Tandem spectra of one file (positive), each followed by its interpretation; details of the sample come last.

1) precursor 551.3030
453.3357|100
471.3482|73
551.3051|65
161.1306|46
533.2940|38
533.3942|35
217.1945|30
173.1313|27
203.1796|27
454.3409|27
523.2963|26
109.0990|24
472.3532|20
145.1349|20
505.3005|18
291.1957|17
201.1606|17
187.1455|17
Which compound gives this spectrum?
Ion formula probably C30H47O7S+. It comes off at 4.2 min.

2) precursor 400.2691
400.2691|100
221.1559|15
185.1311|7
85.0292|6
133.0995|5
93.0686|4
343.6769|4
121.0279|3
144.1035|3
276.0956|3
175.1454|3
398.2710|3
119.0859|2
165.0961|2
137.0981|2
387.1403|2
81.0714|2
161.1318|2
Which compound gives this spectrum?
Low-mass fragments fit 161.1318 C12H17+. It comes off at 4.2 min.

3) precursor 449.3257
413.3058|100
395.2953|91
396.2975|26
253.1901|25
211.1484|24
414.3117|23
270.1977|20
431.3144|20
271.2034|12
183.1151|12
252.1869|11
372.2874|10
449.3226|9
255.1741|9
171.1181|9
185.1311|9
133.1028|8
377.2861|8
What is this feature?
Ion formula C27H45O5+; adduct and structure open. It comes off at 4.2 min.

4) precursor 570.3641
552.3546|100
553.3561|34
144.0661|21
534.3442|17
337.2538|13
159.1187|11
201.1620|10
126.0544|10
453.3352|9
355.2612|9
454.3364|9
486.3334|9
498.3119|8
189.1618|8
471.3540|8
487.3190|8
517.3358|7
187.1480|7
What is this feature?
Ion formula probably C30H52NO9+. A better scan would help confirm this. It comes off at 4.2 min.

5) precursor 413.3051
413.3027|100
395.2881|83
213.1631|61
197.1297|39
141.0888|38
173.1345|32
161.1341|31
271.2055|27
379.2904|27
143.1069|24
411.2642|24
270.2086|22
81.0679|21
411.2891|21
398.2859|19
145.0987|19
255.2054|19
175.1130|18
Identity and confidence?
Ion formula C27H41O3+; adduct and structure open. A better scan would help confirm this. Some main peaks are unassigned, so the spectrum may be mixed. It comes off at 4.2 min.

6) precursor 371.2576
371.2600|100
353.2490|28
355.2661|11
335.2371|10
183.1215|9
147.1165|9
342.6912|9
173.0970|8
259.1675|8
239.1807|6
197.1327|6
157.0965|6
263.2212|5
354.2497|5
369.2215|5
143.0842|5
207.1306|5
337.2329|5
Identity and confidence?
Precursor loses 2 H2O to 335.2371. Low-mass fragments fit 157.0965 C7H13N2O2+, 147.1165 C11H15+. It comes off at 4.3 min.

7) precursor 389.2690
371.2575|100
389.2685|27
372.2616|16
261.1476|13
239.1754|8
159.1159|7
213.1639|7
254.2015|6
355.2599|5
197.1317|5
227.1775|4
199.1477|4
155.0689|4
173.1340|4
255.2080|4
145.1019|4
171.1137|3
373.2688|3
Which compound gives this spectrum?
C24H37O4+; most likely C24H36O4 as [M+H]+. No structure assigned. Likely class: Steroids and steroid derivatives. It comes off at 4.3 min.
Annotated peaks: 389.2685 precursor | 371.2575 C24H35O3+ | 261.1476 C16H21O3+ | 213.1639 C16H21+ | 199.1477 C15H19+ | 197.1317 C15H17+ | 159.1159 C12H15+ | 155.0689 C8H11O3+

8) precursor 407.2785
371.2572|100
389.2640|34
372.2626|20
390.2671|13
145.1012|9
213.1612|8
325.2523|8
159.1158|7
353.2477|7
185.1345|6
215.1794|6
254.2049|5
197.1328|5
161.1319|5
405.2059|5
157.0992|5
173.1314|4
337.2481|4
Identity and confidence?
Ion formula C24H39O5+; adduct and structure open. A better scan would help confirm this. It comes off at 4.3 min.
Annotated peaks: 371.2572 C24H35O3+ | 353.2477 C24H33O2+ | 325.2523 C23H33O+ | 215.1794 C16H23+ | 197.1328 C15H17+ | 173.1314 C13H17+ | 161.1319 C12H17+ | 159.1158 C12H15+ | 145.1012 C11H13+
Ranked candidates for C24H38O5 [M+H]+: 6% 7-Ketodeoxycholic acid, CC(CCC(=O)O)C1CCC2C3C(=O)CC4CC(O)CCC4(C)C3CC(O)C12C | 4% 3alpha,12beta-Dihydroxy-11-oxo-5beta-cholan-24-oic Acid, CC(CCC(=O)O)C1CCC2C3CCC4CC(O)CCC4(C)C3C(=O)C(O)C12C | 4% 3alpha,9alpha-Dihydroxy-11-oxo-5beta-cholan-24-oic Acid, CC(CCC(=O)O)C1CCC2C3CCC4CC(O)CCC4(C)C3(O)C(=O)CC12C | 86% something else

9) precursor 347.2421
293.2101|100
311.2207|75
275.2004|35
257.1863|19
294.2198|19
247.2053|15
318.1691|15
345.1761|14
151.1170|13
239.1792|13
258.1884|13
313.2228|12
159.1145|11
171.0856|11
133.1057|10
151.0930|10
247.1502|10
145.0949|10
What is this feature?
C18H35O6+; most likely C18H34O6 as [M+H]+. No structure assigned. It comes off at 4.4 min.
Annotated peaks: 311.2207 C18H31O4+ | 293.2101 C18H29O3+ | 275.2004 C18H27O2+ | 247.2053 C17H27O+
Ranked candidates for C18H34O6 [M+H]+: 38% Phloionic acid, O=C(O)CCCCCCCC(O)C(O)CCCCCCCC(=O)O | 4% CCCCCC(O)C(O)C1OC1C(O)CCCCCCCC(=O)O | 58% something else

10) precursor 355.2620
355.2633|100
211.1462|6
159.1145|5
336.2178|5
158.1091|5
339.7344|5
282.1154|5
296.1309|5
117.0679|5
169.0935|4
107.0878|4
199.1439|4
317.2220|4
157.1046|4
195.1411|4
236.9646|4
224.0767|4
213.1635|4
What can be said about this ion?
Ion formula probably C24H35O2+. A better scan would help confirm this. It comes off at 4.4 min.

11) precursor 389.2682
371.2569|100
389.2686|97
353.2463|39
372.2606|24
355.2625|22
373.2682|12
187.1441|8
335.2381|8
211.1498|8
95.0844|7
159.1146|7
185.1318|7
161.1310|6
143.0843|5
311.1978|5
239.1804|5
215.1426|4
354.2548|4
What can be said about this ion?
C24H37O4+; most likely C24H36O4 as [M+H]+. No structure assigned. A better scan would help confirm this. It comes off at 4.4 min.
Annotated peaks: 389.2686 precursor | 371.2569 C24H35O3+ | 353.2463 C24H33O2+ | 215.1426 C15H19O+ | 185.1318 C14H17+ | 143.0843 C11H11+ | 95.0844 C7H11+

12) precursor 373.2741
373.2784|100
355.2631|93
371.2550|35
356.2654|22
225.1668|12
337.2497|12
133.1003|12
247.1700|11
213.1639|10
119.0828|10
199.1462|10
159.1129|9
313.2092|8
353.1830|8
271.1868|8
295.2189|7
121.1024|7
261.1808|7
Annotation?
Precursor loses H2O to 355.2631. Low-mass fragments fit 159.1129 C7H15N2O2+, 133.1003 C10H13+. It comes off at 4.4 min.

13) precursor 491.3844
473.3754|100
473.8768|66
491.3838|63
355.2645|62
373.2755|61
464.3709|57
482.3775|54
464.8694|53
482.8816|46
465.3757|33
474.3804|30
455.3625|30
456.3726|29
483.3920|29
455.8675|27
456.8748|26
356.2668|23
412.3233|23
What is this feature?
Precursor loses 2 H2O to 455.3625. It comes off at 4.4 min.

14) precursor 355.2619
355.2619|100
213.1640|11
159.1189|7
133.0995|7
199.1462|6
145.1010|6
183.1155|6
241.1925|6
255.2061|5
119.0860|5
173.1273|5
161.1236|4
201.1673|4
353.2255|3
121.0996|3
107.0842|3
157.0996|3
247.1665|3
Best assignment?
Ion formula C24H35O2+; adduct and structure open. It comes off at 4.4 min.

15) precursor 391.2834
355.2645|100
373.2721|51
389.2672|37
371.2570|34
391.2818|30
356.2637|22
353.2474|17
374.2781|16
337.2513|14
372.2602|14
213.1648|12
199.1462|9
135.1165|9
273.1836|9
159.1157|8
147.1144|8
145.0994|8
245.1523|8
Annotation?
Ion formula C24H39O4+; adduct and structure open. It comes off at 4.4 min.

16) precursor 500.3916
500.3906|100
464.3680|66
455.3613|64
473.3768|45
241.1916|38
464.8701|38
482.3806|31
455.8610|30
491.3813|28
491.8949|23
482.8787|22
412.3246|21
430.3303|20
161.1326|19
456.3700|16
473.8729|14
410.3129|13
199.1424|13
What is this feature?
Precursor loses H2O to 482.3806. Low-mass fragments fit 161.1326 C12H17+. It comes off at 4.4 min.

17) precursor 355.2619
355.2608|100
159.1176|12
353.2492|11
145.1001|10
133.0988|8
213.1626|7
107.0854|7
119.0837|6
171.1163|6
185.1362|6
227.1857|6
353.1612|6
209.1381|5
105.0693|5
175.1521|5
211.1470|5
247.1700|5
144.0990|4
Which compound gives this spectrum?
Ion formula C24H35O2+; adduct and structure open. It comes off at 4.5 min.

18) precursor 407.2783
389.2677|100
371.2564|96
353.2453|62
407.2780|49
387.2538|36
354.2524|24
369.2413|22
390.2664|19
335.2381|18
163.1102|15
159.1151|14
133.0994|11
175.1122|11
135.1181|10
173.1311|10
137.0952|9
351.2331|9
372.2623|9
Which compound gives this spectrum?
[M+H]+ of C24H38O5; a weak lead is 3-Dehydrocholic acid, CC(CCC(=O)O)C1CCC2C3C(O)CC4CC(=O)CCC4(C)C3CC(O)C12C or something close to it. It comes off at 4.5 min.
Annotated peaks: 407.2780 precursor | 389.2677 C24H37O4+ | 371.2564 C24H35O3+ | 353.2453 C24H33O2+ | 175.1122 C12H15O+ | 173.1311 C13H17+ | 137.0952 C9H13O+
Ranked candidates for C24H38O5 [M+H]+: 24% 3-Dehydrocholic acid, CC(CCC(=O)O)C1CCC2C3C(O)CC4CC(=O)CCC4(C)C3CC(O)C12C | 76% something else

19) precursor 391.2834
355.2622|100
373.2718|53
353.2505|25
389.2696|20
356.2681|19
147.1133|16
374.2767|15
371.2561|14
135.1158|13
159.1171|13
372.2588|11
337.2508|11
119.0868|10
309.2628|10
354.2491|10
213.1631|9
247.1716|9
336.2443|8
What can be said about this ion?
[M+H-H2O]+ of C24H40O5; a weak lead is cholic acid, CC(CCC(=O)O)C1CCC2C3C(O)CC4CC(O)CCC4(C)C3CC(O)C12C or something close to it. A better scan would help confirm this. It comes off at 4.5 min.
Annotated peaks: 373.2718 C24H37O3+ | 355.2622 C24H35O2+ | 337.2508 C24H33O+ | 213.1631 C16H21+ | 159.1171 C12H15+ | 135.1158 C10H15+
Ranked candidates: 5% 3beta-Hydroxy-11-oxo-5beta-cholan-24-oic Acid, CC(CCC(=O)O)C1CCC2C3CCC4CC(O)CCC4(C)C3C(=O)CC12C as [M+H]+ | 4% cholic acid, CC(CCC(=O)O)C1CCC2C3C(O)CC4CC(O)CCC4(C)C3CC(O)C12C as [M+H-H2O]+ | 3% 3a,7k-chenodeoxy-cholic-acid, CC(CCC(=O)O)C1CCC2C3C(=O)CC4CC(O)CCC4(C)C3CCC12C as [M+H]+ | 88% something else

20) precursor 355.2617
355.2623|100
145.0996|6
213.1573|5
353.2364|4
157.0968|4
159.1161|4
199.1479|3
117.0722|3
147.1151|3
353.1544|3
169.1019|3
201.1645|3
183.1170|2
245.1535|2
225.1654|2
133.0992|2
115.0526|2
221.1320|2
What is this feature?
Ion formula C24H35O2+; adduct and structure open. A better scan would help confirm this. It comes off at 4.5 min.

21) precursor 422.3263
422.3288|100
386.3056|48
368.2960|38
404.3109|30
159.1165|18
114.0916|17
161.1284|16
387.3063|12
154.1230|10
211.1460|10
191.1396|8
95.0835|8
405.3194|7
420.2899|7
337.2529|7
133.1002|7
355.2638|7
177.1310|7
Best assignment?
Precursor loses 2 H2O to 386.3056. Low-mass fragments fit 161.1284 C7H17N2O2+, 159.1165 C12H15+, 133.1002 C10H13+, 114.0916 C6H12NO+. It comes off at 4.5 min.

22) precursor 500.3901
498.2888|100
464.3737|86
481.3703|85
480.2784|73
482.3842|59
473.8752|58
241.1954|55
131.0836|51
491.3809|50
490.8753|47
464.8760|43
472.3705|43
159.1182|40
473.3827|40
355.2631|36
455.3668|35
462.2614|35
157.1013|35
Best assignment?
Precursor loses CH3NO to 455.3668. Low-mass fragments fit 157.1013 C12H13+. It comes off at 4.5 min.

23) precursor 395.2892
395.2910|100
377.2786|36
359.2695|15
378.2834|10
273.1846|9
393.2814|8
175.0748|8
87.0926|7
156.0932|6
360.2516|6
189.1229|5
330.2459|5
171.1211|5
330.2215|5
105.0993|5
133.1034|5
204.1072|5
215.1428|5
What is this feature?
Ion formula probably C22H39N2O4+. It comes off at 4.6 min.

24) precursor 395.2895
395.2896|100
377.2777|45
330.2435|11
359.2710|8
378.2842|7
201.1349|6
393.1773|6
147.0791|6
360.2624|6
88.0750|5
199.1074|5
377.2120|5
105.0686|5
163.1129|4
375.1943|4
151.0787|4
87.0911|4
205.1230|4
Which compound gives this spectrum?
C22H39N2O4+; most likely C22H38N2O4 as [M+H]+. No structure assigned. It comes off at 4.6 min.
Annotated peaks: 395.2896 precursor | 377.2777 C22H37N2O3+ | 199.1074 C9H15N2O3+ | 147.0791 C10H11O+ | 105.0686 C8H9+ | 88.0750 C4H10NO+ | 87.0911 C4H11N2+

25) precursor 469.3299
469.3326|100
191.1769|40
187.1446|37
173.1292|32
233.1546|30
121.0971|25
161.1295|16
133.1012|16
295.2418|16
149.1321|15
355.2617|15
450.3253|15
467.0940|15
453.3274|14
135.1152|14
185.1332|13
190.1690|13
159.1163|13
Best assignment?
Ion formula probably C30H45O4+. Some main peaks are unassigned, so the spectrum may be mixed. It comes off at 4.7 min.

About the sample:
Source: Mus musculus
Instrument: Bruker impact HD (Q-TOF)
Time: embryonic day 17.5
Material: feces
Dataset: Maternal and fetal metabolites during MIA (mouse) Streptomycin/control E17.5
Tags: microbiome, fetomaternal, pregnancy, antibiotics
